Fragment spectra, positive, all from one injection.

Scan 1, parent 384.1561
  [67.0541, 1] C5H7+
  [81.0697, 1] C6H9+
  [93.0696, 1] C7H9+
  [95.0854, 1] C7H11+
  [105.0697, 1] C8H9+
  [109.1010, 1] C8H13+
  [112.0391, 1] C5H6NO2+
  [119.0853, 1] C9H11+
  [121.1008, 1] C9H13+
  [133.1009, 1] C10H13+
  [140.0340, 1] C6H6NO3+
  [147.1165, 7] C11H15+
  [154.0496, 2] C7H8NO3+
  [165.1270, 1] C11H17O+
  [168.0652, 1] C8H10NO3+
  [175.1114, 1] C12H15O+
  [182.0444, 11] C8H8NO4+
  [183.0930, 2] C11H16Cl+
  [224.0913, 5] C11H14NO4+
  [245.1505, 2]
  [312.1584, 1] C19H22NO3+ loss of H5ClO2
  [320.1850, 2] C18H26NO4+ loss of CHClO
  [330.1694, 4] C19H24NO4+ loss of H3ClO
  [348.1796, 9] C19H26NO5+ loss of HCl
  [349.1824, 1]
  [356.1606, 1] C18H27ClNO4+ loss of CO
  [366.1447, 3] C19H25ClNO4+ loss of H2O
  [384.1557, 100] C19H27ClNO5+ precursor
Interpretation: Ion C19H27ClNO5+, likely [M+H]+ of C19H26ClNO5; structure open. Estimated probability 0.84. RT = 283 s

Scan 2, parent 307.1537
  [81.0697, 18] C6H9+
  [85.0645, 17] C5H9O+
  [93.0697, 16] C7H9+
  [95.0853, 15] C7H11+
  [105.0696, 18] C8H9+
  [109.0645, 13] C7H9O+
  [109.1009, 35] C8H13+
  [111.0438, 15] C6H7O2+
  [119.0853, 21] C9H11+
  [129.0543, 73] C6H9O3+
  [131.0852, 20] C10H11+
  [133.1009, 15] C10H13+
  [137.0594, 13] C8H9O2+
  [139.0750, 20] C8H11O2+
  [145.1008, 50] C11H13+
  [159.0801, 14] C11H11O+
  [159.1164, 20] C12H15+
  [173.0956, 61] C12H13O+
  [175.0749, 28] C11H11O2+
  [187.1117, 13] C13H15O+
  [187.1476, 34] C14H19+
  [191.1062, 22] C12H15O2+
  [205.1217, 21] C13H17O2+
  [213.1268, 100] C15H17O+ loss of C2H6O4
  [229.1581, 37] C16H21O+ loss of CH2O4
  [231.1373, 40] C15H19O2+ loss of C2H4O3
  [247.1686, 28]
  [289.1794, 21]
Interpretation: Ion formula probably C17H23O5+. Estimated probability 0.87. RT = 298 s

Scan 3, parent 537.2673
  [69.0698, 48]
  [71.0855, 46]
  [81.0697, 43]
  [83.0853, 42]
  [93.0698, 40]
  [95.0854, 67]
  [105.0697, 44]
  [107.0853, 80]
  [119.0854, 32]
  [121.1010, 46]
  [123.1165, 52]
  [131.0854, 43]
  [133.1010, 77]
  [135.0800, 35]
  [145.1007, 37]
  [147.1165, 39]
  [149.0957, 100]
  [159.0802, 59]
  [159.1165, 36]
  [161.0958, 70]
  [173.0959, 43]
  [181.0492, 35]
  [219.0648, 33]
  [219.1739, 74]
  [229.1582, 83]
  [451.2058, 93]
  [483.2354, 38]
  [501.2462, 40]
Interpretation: Precursor loses 2 H2O to 501.2462, 3 H2O to 483.2354. Small ions: 159.1165 C12H15+, 149.0957 C10H13O+, 147.1165 C11H15+, 145.1007 C11H13+, 135.0800 C9H11O+, 133.1010 C10H13+, 131.0854 C10H11+, 123.1165 C9H15+, 121.1010 C9H13+, 119.0854 C9H11+, 107.0853 C8H11+, 105.0697 C8H9+, 95.0854 C7H11+, 93.0698 C7H9+, 83.0853 C6H11+, 81.0697 C6H9+, 71.0855 C5H11+, 69.0698 C5H9+. Formula: undetermined. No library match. RT = 308 s

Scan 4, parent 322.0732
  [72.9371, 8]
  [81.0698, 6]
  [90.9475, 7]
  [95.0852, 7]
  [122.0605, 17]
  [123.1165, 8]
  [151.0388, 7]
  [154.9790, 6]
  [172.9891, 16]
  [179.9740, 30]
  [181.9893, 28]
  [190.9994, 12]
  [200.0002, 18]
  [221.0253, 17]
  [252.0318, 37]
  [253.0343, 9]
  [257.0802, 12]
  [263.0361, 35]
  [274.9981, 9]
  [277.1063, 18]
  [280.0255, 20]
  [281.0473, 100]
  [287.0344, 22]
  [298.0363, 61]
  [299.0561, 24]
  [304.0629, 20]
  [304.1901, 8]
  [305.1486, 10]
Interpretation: Precursor loses H2O to 304.0629, C3H6 to 280.0255. Small ions: 95.0852 C7H11+, 81.0698 C6H9+. Formula: undetermined. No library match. RT = 164 s

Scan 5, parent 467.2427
  [67.0542, 16] C5H7+
  [81.0697, 27] C6H9+
  [95.0853, 20] C7H11+
  [99.0802, 53] C6H11O+
  [109.1010, 100] C8H13+
  [121.1009, 15] C9H13+
  [133.1009, 16] C10H13+
  [137.0958, 52] C9H13O+
  [155.1063, 51] C9H15O2+
  [241.1217, 26] C16H17O2+
  [249.1267, 16] C18H17O+
  [253.1217, 96] C17H17O2+
  [265.1218, 26] C18H17O2+
  [267.1374, 39] C18H19O2+
  [277.1220, 27] C19H17O2+
  [283.1326, 16] C18H19O3+
  [287.1998, 22] C19H27O2+
  [288.2032, 46]
  [293.1164, 17] C19H17O3+
  [295.1320, 44] C19H19O3+
  [305.2102, 20] C19H29O3+
  [306.2139, 44]
  [313.1425, 83] C19H21O4+
  [321.1479, 15] C21H21O3+
  [431.2203, 34] C28H31O4+ loss of 2 H2O
  [448.2115, 22]
  [448.3112, 22]
  [449.2263, 43]
Interpretation: Ion formula probably C28H35O6+. Estimated probability 0.78. RT = 309 s

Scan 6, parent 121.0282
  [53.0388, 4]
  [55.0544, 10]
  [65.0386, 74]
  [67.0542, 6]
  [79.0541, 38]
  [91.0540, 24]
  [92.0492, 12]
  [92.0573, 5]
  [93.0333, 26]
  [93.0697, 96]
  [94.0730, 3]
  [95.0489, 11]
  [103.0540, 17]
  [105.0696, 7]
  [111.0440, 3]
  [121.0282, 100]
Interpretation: Composition C7H5O2+; not identified further. RT = 5 s

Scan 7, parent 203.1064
  [91.0539, 2] C7H7+
  [119.0852, 1]
  [133.1009, 3] C10H13+ loss of C3H2O2
  [143.0853, 1]
  [144.0805, 11]
  [149.0958, 3] C10H13O+ loss of C3H2O
  [157.1008, 2] C12H13+ loss of CH2O2
  [161.0957, 37] C11H13O+ loss of C2H2O
  [162.0990, 2]
  [175.1114, 1]
  [185.0955, 2] C13H13O+ loss of H2O
  [203.1062, 100] C13H15O2+ precursor
Interpretation: Tentatively CC(=O)c1ccc2c(c1)C=CC(C)(C)O2 or a related isomer (C13H14O2, [M+H]+). Estimated probability 0.57. RT = 255 s.
Possible structures for C13H14O2 [M+H]+ (probability): CC(=O)c1ccc2c(c1)C=CC(C)(C)O2, p=0.20 | octadecanoyl-[ACP], C=C(C)C1Cc2cc(C(C)=O)ccc2O1, p=0.09 | not listed, p=0.71

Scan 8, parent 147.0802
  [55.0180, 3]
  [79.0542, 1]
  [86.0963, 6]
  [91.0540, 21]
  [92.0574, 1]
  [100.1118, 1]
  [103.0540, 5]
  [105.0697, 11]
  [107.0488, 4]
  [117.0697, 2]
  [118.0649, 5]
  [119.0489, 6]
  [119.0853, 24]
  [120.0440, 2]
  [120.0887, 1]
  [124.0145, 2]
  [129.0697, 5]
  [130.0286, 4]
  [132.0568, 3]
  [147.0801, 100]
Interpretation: Precursor loses H2O to 129.0697, CO to 119.0853, C2H4 to 119.0489, C2H2O to 105.0697. Small ions: 129.0697 C10H9+, 119.0853 C9H11+, 118.0649 C8H8N+, 117.0697 C9H9+, 107.0488 C7H7O+, 105.0697 C8H9+, 103.0540 C8H7+, 100.1118 C6H14N+, 91.0540 C7H7+, 86.0963 C5H12N+, 79.0542 C6H7+, 55.0180 C3H3O+. Formula: undetermined. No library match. RT = 73 s

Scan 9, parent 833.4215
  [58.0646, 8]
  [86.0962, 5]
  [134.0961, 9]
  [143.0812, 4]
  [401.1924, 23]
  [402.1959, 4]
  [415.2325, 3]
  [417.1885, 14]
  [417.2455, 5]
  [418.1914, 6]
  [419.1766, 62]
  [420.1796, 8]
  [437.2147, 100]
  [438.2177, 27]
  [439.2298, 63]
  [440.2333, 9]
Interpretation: Small ions: 134.0961 C9H12N+, 86.0962 C5H12N+, 58.0646 C3H8N+. Formula: undetermined. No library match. RT = 281 s

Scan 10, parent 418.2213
  [58.0652, 3] C3H8N+
  [81.0696, 2] C6H9+
  [93.0697, 2] C7H9+
  [107.0853, 2] C8H11+
  [134.0961, 6] C9H12N+
  [135.1164, 3] C10H15+
  [136.0754, 2] C8H10NO+
  [143.0811, 3]
  [149.1319, 2] C11H17+
  [154.0859, 5] C8H12NO2+
  [200.0914, 15] C9H14NO4+
  [201.1272, 2] C14H17O+
  [219.1380, 2] C14H19O2+
  [244.0807, 2] C10H14NO6+
  [284.1117, 3] C13H18NO6+
  [304.1640, 1]
  [354.2053, 5] C22H28NO3+ loss of CH2O2 + H2O
  [355.2104, 2]
  [362.1041, 9]
  [363.1124, 10]
  [372.2163, 5] C22H30NO4+ loss of CH2O2
  [373.2202, 2]
  [383.1815, 2]
  [385.1982, 3]
  [390.2274, 3] C22H32NO5+ loss of CO
  [400.2127, 1]
  [401.1929, 7]
  [418.2225, 100] C23H32NO6+ precursor
Interpretation: Ion formula probably C23H32NO6+. Estimated probability 0.89. RT = 322 s

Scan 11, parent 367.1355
  [72.0442, 3]
  [114.0547, 4]
  [158.0444, 3]
  [305.1354, 3]
  [330.1696, 4]
  [348.1799, 15]
  [349.0711, 8]
  [349.1246, 81] C16H22NaO7+ loss of H2O
  [349.1784, 6]
  [350.1279, 9]
  [367.1351, 100] C16H24NaO8+ precursor
Interpretation: Ion formula probably C16H24NaO8+. A better scan would help confirm this. Estimated probability 0.83. RT = 190 s

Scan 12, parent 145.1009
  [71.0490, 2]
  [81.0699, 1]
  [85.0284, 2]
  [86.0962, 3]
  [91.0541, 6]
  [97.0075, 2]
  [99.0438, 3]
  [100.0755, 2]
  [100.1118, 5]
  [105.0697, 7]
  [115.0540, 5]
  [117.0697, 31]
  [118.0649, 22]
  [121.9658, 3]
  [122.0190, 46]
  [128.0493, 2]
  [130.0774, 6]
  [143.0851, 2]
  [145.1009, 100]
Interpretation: Composition C11H13+; not identified further. RT = 165 s

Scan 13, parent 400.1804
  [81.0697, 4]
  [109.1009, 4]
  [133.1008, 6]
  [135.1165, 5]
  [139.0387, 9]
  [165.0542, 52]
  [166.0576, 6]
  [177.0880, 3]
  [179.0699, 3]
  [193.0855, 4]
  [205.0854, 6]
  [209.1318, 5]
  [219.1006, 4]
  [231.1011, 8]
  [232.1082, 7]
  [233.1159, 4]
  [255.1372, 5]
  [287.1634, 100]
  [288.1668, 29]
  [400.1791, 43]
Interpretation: Small ions: 139.0387 C7H7O3+, 133.1008 C10H13+. Formula: undetermined. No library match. RT = 331 s

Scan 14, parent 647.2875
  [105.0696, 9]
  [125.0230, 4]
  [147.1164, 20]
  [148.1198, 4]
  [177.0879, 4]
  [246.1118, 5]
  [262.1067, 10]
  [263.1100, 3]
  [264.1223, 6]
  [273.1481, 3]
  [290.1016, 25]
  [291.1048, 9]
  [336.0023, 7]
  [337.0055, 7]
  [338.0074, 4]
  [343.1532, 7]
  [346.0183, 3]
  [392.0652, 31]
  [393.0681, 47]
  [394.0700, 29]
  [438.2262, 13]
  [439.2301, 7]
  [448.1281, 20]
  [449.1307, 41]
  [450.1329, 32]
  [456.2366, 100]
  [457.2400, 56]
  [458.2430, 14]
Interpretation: Small ions: 147.1164 C11H15+, 105.0696 C8H9+. Formula: undetermined. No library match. RT = 341 s

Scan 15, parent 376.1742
  [81.0697, 6] C6H9+
  [88.0391, 9] C3H6NO2+
  [93.0697, 7] C7H9+
  [95.0490, 5] C6H7O+
  [95.0854, 5] C7H11+
  [105.0697, 5] C8H9+
  [107.0853, 8] C8H11+
  [109.1010, 7] C8H13+
  [119.0853, 10] C9H11+
  [133.1009, 8] C10H13+
  [135.1165, 7] C10H15+
  [145.1009, 9] C11H13+
  [147.1165, 8] C11H15+
  [149.1321, 6] C11H17+
  [159.1165, 7] C12H15+
  [173.1321, 6] C13H17+
  [187.1477, 8] C14H19+
  [203.1428, 5] C14H19O+
  [205.0492, 5] C11H9O4+
  [221.1525, 6] C14H21O2+
  [223.0595, 6] C11H11O5+
  [339.1581, 6]
  [341.1740, 6]
  [348.1797, 7] C19H26NO5+ loss of CO
  [357.1684, 20]
  [358.1701, 9]
  [359.1840, 8]
  [376.1738, 100] C20H26NO6+ precursor
Interpretation: Ion C20H26NO6+, likely [M+H]+ of C20H25NO6; structure open. A better scan would help confirm this. Estimated probability 0.74. RT = 316 s

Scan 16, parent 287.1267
  [58.0653, 100]
  [68.9971, 7] C3HO2+
  [72.0807, 9]
  [79.0541, 11] C6H7+
  [105.0697, 7] C8H9+
  [107.0854, 18] C8H11+
  [113.0595, 47] C6H9O2+
  [118.0649, 6]
  [132.0806, 18]
  [133.1010, 11] C10H13+
  [139.0023, 23]
  [141.0179, 6] C6H5O4+
  [147.1166, 13] C11H15+
  [175.0870, 18]
  [175.1106, 8] C12H15O+
  [189.1023, 7]
  [189.1271, 6] C13H17O+ loss of C4H2O3
  [199.1113, 13] C14H15O+ loss of C3H4O3
  [203.0816, 13]
  [217.0968, 6]
  [217.1220, 11] C14H17O2+ loss of C3H2O2
  [232.0725, 6]
  [233.1168, 84] C14H17O3+ loss of C3H2O
  [234.1201, 7]
  [245.0803, 14] C14H13O4+ loss of C3H6
  [259.1325, 6] C16H19O3+ loss of CO
  [269.1170, 9] C17H17O3+ loss of H2O
  [287.1274, 53] C17H19O4+ precursor
Interpretation: Composition C17H19O4+; not identified further. Estimated probability 0.99. RT = 256 s

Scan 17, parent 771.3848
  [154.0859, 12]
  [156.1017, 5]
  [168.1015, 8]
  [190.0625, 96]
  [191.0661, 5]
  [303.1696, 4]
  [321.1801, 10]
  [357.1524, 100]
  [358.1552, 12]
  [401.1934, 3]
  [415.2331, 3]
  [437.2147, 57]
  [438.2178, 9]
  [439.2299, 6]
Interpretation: Small ions: 156.1017 C8H14NO2+, 154.0859 C8H12NO2+. Formula: undetermined. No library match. RT = 281 s

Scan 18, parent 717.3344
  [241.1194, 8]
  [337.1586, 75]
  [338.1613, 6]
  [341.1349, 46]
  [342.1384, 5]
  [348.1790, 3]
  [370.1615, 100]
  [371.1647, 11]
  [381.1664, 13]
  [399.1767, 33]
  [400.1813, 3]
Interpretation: Ranked ion formulas (unconfirmed): C38H50N2NaO10+ (score 0.29, explains 100%). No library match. RT = 234 s

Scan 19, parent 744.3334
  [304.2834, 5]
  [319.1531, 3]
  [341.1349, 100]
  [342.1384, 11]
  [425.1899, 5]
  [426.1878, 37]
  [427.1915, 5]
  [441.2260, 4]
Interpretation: Ranked ion formulas (unconfirmed): C40H51NNaO11+ (score 0.09, explains 97%). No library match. RT = 339 s

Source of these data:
Source: Alternaria
Mass spectrometer: Q Exactive
Preparation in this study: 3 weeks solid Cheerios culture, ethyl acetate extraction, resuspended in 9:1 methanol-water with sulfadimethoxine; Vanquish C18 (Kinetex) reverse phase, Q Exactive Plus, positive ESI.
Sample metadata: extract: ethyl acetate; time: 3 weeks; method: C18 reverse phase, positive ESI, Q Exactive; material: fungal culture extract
Data set: Chemical and Genetic Fungal Diversity
